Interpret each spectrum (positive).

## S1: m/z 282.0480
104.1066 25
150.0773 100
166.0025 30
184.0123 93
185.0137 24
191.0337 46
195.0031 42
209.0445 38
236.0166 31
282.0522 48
By mass alone: 150.0773 C6H8N5+. Retention time: 0.3 min.

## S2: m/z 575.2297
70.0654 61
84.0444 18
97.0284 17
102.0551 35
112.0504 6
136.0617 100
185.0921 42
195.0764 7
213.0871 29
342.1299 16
Ranked ion formulas (unconfirmed): C22H35N6O12+, score 0.30. By mass alone: 136.0617 C5H6N5+, 102.0551 C4H8NO2+, 70.0654 C4H8N+. Retention time: 0.3 min.

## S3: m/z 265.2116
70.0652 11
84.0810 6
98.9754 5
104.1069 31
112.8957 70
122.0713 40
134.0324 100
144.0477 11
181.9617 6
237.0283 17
By mass alone: 122.0713 C6H8N3+, 104.1069 C5H14NO+. Retention time: 0.2 min.

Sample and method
Sample origin: Mus musculus
Acquired on: Q Exactive
Study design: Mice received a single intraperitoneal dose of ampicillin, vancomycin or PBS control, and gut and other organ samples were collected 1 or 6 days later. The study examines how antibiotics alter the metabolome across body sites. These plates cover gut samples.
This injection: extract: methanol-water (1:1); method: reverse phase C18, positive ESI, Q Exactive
Data set: ABX 3D Mouse Plates 1-16
Accession: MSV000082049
